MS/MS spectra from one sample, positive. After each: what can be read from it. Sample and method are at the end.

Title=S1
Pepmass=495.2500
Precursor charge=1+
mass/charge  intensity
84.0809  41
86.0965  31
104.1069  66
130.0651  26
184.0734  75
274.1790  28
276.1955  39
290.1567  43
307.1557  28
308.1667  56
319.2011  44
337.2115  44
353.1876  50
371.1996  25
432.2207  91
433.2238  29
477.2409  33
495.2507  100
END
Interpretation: Neutral losses: H2O to 477.2409. Low-mass fragments fit 130.0651 C9H8N+, 104.1069 C5H14NO+, 86.0965 C5H12N+, 84.0809 C5H10N+. Possible markers: 130.0651 (indole methylene), 104.1069 (choline), 84.0809 (lysine or pipecolate immonium). Formula candidates: C23H40N2NaO6S+, score 0.18. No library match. It comes off at 3.5 min.

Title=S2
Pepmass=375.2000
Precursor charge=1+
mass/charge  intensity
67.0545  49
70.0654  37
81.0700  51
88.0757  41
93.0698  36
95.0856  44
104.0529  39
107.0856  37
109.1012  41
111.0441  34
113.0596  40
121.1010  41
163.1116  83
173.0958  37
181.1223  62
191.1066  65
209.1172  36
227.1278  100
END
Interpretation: Low-mass fragments fit 109.1012 C8H13+, 107.0856 C8H11+, 95.0856 C7H11+, 93.0698 C7H9+, 88.0757 C4H10NO+, 81.0700 C6H9+, 70.0654 C4H8N+, 67.0545 C5H7+. Possible markers: 70.0654 (proline immonium). No formula scored well. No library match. It comes off at 3.3 min.

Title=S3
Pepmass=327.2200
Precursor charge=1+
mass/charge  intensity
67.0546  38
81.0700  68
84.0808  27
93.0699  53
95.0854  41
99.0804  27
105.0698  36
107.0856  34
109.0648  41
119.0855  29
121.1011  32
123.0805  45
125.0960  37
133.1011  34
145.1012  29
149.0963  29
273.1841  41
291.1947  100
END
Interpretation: Low-mass fragments fit 119.0855 C9H11+, 107.0856 C8H11+, 105.0698 C8H9+, 95.0854 C7H11+, 93.0699 C7H9+, 84.0808 C5H10N+, 81.0700 C6H9+, 67.0546 C5H7+. Possible markers: 84.0808 (lysine or pipecolate immonium). No formula scored well. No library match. It comes off at 3.2 min.

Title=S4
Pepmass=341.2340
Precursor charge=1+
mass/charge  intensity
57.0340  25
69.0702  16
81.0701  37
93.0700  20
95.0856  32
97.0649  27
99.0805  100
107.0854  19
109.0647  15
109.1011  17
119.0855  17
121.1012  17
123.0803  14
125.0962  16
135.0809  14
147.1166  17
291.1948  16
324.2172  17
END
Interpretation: Low-mass fragments fit 147.1166 C11H15+, 119.0855 C9H11+, 109.1011 C8H13+, 107.0854 C8H11+, 95.0856 C7H11+, 93.0700 C7H9+, 81.0701 C6H9+, 69.0702 C5H9+, 57.0340 C3H5O+. No formula scored well. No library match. It comes off at 3.5 min.

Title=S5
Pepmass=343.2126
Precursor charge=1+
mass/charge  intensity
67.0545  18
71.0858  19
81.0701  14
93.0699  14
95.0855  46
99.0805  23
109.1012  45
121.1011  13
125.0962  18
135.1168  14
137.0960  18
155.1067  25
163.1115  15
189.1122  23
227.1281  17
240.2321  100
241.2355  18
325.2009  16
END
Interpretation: Ion formula probably C18H31O6+. It comes off at 4.2 min.
Assigned peaks: m/z 325.2009 C18H29O5+; m/z 227.1281 C12H19O4+; m/z 189.1122 C9H17O4+; m/z 163.1115 C11H15O+; m/z 155.1067 C9H15O2+; m/z 137.0960 C9H13O+; m/z 135.1168 C10H15+; m/z 125.0962 C8H13O+; m/z 109.1012 C8H13+; m/z 99.0805 C6H11O+; m/z 95.0855 C7H11+; m/z 93.0699 C7H9+; m/z 81.0701 C6H9+; m/z 71.0858 C5H11+; m/z 67.0545 C5H7+

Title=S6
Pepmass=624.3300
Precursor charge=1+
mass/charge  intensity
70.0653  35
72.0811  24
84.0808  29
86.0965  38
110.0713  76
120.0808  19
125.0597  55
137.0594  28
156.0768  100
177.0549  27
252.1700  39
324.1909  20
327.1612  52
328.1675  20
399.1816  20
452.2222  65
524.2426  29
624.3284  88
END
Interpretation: Low-mass fragments fit 120.0808 C8H10N+, 86.0965 C5H12N+, 84.0808 C5H10N+, 72.0811 C4H10N+, 70.0653 C4H8N+. Possible markers: 120.0808 (phenylalanine immonium), 86.0965 (leucine or isoleucine immonium), 84.0808 (lysine or pipecolate immonium). Formula candidates: C32H51NO9P+, score 0.09. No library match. It comes off at 3.4 min.

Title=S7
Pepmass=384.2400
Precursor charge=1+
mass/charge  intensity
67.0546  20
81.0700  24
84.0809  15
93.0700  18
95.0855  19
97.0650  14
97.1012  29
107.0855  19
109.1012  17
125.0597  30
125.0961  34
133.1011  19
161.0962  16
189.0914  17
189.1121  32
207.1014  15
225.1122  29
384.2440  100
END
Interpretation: Low-mass fragments fit 109.1012 C8H13+, 107.0855 C8H11+, 97.1012 C7H13+, 95.0855 C7H11+, 93.0700 C7H9+, 84.0809 C5H10N+, 81.0700 C6H9+, 67.0546 C5H7+. Possible markers: 84.0809 (lysine or pipecolate immonium). Formula candidates: C20H34NO6+, score 0.24. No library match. It comes off at 3.6 min.

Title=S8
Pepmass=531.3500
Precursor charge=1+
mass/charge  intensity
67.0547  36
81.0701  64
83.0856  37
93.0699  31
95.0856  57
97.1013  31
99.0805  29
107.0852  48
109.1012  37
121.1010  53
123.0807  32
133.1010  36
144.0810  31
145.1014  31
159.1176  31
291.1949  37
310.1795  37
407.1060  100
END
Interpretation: Low-mass fragments fit 159.1176 C12H15+, 145.1014 C11H13+, 144.0810 C10H10N+, 109.1012 C8H13+, 107.0852 C8H11+, 97.1013 C7H13+, 95.0856 C7H11+, 93.0699 C7H9+, 83.0856 C6H11+, 81.0701 C6H9+, 67.0547 C5H7+. No formula scored well. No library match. It comes off at 4.1 min.

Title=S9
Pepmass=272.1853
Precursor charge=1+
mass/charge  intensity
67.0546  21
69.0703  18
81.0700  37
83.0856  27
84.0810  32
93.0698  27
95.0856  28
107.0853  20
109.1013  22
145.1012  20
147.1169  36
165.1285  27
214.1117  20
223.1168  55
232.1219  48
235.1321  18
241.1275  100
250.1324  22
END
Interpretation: Ion formula probably C14H26NO4+. It comes off at 3.4 min.
Assigned peaks: m/z 165.1285 C11H17O+; m/z 147.1169 C11H15+; m/z 145.1012 C11H13+; m/z 109.1013 C8H13+; m/z 107.0853 C8H11+; m/z 95.0856 C7H11+; m/z 93.0698 C7H9+; m/z 83.0856 C6H11+; m/z 81.0700 C6H9+; m/z 69.0703 C5H9+; m/z 67.0546 C5H7+

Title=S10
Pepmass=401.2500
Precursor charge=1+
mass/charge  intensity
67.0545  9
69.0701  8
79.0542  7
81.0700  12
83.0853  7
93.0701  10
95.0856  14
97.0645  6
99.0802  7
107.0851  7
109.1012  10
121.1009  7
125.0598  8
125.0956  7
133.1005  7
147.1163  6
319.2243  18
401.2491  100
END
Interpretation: Low-mass fragments fit 109.1012 C8H13+, 107.0851 C8H11+, 95.0856 C7H11+, 93.0701 C7H9+, 83.0853 C6H11+, 81.0700 C6H9+, 79.0542 C6H7+, 69.0701 C5H9+, 67.0545 C5H7+. No formula scored well. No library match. It comes off at 4.0 min.

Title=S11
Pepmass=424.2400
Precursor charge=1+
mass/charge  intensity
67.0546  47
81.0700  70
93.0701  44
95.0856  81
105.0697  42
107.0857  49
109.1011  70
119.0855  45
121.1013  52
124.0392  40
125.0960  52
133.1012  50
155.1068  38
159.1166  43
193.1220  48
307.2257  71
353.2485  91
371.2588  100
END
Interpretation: Low-mass fragments fit 159.1166 C12H15+, 119.0855 C9H11+, 109.1011 C8H13+, 107.0857 C8H11+, 105.0697 C8H9+, 95.0856 C7H11+, 93.0701 C7H9+, 81.0700 C6H9+, 67.0546 C5H7+. No formula scored well. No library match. It comes off at 4.2 min.

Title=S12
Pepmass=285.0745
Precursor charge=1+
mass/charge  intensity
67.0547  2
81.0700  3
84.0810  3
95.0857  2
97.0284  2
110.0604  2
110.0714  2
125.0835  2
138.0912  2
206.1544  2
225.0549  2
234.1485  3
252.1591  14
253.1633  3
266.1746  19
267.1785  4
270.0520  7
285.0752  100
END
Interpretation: Low-mass fragments fit 95.0857 C7H11+, 84.0810 C5H10N+, 81.0700 C6H9+, 67.0547 C5H7+. No formula scored well. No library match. It comes off at 3.2 min.

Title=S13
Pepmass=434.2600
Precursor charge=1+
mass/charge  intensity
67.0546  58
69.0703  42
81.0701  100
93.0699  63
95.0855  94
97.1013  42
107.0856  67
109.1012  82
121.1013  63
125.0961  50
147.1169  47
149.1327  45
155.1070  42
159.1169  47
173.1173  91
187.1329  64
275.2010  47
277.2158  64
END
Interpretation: Low-mass fragments fit 159.1169 C12H15+, 149.1327 C11H17+, 147.1169 C11H15+, 109.1012 C8H13+, 107.0856 C8H11+, 97.1013 C7H13+, 95.0855 C7H11+, 93.0699 C7H9+, 81.0701 C6H9+, 69.0703 C5H9+, 67.0546 C5H7+. No formula scored well. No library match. It comes off at 4.1 min.

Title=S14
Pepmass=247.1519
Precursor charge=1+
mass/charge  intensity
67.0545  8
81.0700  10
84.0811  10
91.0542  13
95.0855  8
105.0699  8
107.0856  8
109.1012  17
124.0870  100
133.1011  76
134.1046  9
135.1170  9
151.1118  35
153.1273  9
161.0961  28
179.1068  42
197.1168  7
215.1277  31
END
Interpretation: Low-mass fragments fit 135.1170 C10H15+, 109.1012 C8H13+, 107.0856 C8H11+, 105.0699 C8H9+, 95.0855 C7H11+, 91.0542 C7H7+, 84.0811 C5H10N+, 81.0700 C6H9+, 67.0545 C5H7+. No formula scored well. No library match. It comes off at 3.4 min.

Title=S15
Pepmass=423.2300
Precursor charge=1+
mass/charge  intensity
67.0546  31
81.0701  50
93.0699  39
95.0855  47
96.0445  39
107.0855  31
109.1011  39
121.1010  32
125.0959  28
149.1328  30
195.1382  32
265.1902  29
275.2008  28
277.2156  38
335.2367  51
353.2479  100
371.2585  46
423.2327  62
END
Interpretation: Low-mass fragments fit 149.1328 C11H17+, 109.1011 C8H13+, 107.0855 C8H11+, 95.0855 C7H11+, 93.0699 C7H9+, 81.0701 C6H9+, 67.0546 C5H7+. No formula scored well. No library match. It comes off at 4.0 min.

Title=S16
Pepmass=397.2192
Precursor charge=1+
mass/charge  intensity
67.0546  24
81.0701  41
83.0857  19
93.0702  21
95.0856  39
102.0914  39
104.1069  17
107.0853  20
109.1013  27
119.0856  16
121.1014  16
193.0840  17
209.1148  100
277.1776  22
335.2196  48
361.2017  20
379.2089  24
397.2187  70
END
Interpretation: Neutral losses: H2O to 379.2089. Low-mass fragments fit 119.0856 C9H11+, 109.1013 C8H13+, 107.0853 C8H11+, 104.1069 C5H14NO+, 95.0856 C7H11+, 93.0702 C7H9+, 83.0857 C6H11+, 81.0701 C6H9+, 67.0546 C5H7+. Possible markers: 104.1069 (choline). No formula scored well. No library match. It comes off at 4.1 min.

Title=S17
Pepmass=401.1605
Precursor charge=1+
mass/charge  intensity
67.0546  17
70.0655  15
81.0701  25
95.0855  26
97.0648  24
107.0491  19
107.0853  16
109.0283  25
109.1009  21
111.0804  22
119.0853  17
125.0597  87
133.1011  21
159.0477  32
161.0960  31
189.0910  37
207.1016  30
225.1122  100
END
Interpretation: Low-mass fragments fit 119.0853 C9H11+, 109.1009 C8H13+, 107.0853 C8H11+, 95.0855 C7H11+, 81.0701 C6H9+, 70.0655 C4H8N+, 67.0546 C5H7+. Possible markers: 70.0655 (proline immonium). No formula scored well. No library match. It comes off at 3.7 min.

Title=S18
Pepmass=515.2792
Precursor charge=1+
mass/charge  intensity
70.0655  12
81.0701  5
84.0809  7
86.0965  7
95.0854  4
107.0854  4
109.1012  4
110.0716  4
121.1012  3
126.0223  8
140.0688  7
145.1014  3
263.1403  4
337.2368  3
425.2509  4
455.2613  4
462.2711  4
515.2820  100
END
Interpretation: Neutral losses: C2H4O2 to 455.2613. Low-mass fragments fit 145.1014 C11H13+, 109.1012 C8H13+, 107.0854 C8H11+, 95.0854 C7H11+, 86.0965 C5H12N+, 84.0809 C5H10N+, 81.0701 C6H9+, 70.0655 C4H8N+. Possible markers: 86.0965 (leucine or isoleucine immonium), 84.0809 (lysine or pipecolate immonium), 70.0655 (proline immonium). No formula scored well. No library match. It comes off at 3.5 min.

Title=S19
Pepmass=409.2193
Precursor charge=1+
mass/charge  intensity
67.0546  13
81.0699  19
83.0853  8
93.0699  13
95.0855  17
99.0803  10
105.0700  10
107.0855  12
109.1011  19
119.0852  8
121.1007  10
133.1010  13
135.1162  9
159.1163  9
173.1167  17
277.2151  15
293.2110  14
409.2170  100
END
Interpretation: Low-mass fragments fit 119.0852 C9H11+, 109.1011 C8H13+, 107.0855 C8H11+, 105.0700 C8H9+, 95.0855 C7H11+, 93.0699 C7H9+, 83.0853 C6H11+, 81.0699 C6H9+, 67.0546 C5H7+. No formula scored well. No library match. It comes off at 4.0 min.

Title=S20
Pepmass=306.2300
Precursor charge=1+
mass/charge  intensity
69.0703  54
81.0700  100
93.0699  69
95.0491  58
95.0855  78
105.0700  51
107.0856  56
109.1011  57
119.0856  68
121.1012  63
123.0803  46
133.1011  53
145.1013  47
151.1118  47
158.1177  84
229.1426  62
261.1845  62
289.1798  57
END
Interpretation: Ion formula probably C15H32NO5+. This spectrum alone may not be enough to confirm it. It comes off at 3.5 min.
Assigned peaks: m/z 229.1426 C12H21O4+; m/z 158.1177 C8H16NO2+; m/z 151.1118 C10H15O+; m/z 145.1013 C11H13+; m/z 123.0803 C8H11O+; m/z 119.0856 C9H11+; m/z 109.1011 C8H13+; m/z 107.0856 C8H11+; m/z 105.0700 C8H9+; m/z 95.0855 C7H11+; m/z 95.0491 C6H7O+; m/z 93.0699 C7H9+; m/z 81.0700 C6H9+; m/z 69.0703 C5H9+

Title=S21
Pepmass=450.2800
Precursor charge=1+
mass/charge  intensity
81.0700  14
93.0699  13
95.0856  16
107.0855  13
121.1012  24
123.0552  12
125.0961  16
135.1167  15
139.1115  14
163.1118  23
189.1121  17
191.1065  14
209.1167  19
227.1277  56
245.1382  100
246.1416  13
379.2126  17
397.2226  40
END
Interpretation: Low-mass fragments fit 135.1167 C10H15+, 107.0855 C8H11+, 95.0856 C7H11+, 93.0699 C7H9+, 81.0700 C6H9+. No formula scored well. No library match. It comes off at 3.7 min.

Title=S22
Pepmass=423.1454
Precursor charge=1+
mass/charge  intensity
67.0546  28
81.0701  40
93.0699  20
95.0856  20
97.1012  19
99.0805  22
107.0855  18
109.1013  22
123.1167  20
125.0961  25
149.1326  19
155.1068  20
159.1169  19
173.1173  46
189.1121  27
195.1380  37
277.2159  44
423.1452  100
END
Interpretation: Low-mass fragments fit 159.1169 C12H15+, 149.1326 C11H17+, 123.1167 C9H15+, 109.1013 C8H13+, 107.0855 C8H11+, 97.1012 C7H13+, 95.0856 C7H11+, 93.0699 C7H9+, 81.0701 C6H9+, 67.0546 C5H7+. No formula scored well. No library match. It comes off at 3.7 min.

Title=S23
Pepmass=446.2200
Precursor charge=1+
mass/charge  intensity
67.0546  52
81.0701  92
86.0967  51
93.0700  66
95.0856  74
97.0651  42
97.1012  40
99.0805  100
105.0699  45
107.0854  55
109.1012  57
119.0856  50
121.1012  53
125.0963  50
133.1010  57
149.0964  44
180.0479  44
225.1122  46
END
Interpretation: Ion formula probably C21H36NO7S+. This ion alone may not settle the call. It comes off at 3.7 min.
Assigned peaks: m/z 225.1122 C12H17O4+; m/z 180.0479 C9H10NOS+; m/z 149.0964 C10H13O+; m/z 125.0963 C8H13O+; m/z 119.0856 C9H11+; m/z 109.1012 C8H13+; m/z 107.0854 C8H11+; m/z 105.0699 C8H9+; m/z 99.0805 C6H11O+; m/z 97.1012 C7H13+; m/z 97.0651 C6H9O+; m/z 95.0856 C7H11+; m/z 93.0700 C7H9+; m/z 86.0967 C5H12N+; m/z 81.0701 C6H9+; m/z 67.0546 C5H7+

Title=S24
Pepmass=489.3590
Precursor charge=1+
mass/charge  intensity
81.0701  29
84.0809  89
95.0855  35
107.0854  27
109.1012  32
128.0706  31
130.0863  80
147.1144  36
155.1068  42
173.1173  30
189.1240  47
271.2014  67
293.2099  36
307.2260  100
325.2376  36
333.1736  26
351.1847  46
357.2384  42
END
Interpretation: Low-mass fragments fit 109.1012 C8H13+, 107.0854 C8H11+, 95.0855 C7H11+, 84.0809 C5H10N+, 81.0701 C6H9+. Possible markers: 84.0809 (lysine or pipecolate immonium). No formula scored well. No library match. It comes off at 3.4 min.

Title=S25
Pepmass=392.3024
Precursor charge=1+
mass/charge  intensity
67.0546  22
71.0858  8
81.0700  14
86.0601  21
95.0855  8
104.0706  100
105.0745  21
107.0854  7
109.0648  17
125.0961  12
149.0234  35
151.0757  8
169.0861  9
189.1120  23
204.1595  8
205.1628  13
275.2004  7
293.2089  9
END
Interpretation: Low-mass fragments fit 107.0854 C8H11+, 104.0706 C4H10NO2+, 95.0855 C7H11+, 86.0601 C4H8NO+, 81.0700 C6H9+, 71.0858 C5H11+, 67.0546 C5H7+. No formula scored well. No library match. It comes off at 3.2 min.

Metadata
Sample origin: Mus musculus
Mass spectrometer: Q Exactive
Preparation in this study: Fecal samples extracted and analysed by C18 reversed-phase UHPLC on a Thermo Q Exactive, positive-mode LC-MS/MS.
Latitude and longitude as deposited: 42.06 N, 87.67 W
Method: C18 RP UHPLC, Q Exactive, positive mode
Material: feces
Treatment: control (no sleep disruption)
Medium: regular chow diet
Strain: C57BL/6N
Time: before sleep disruption
Study: ONR MouseStudy
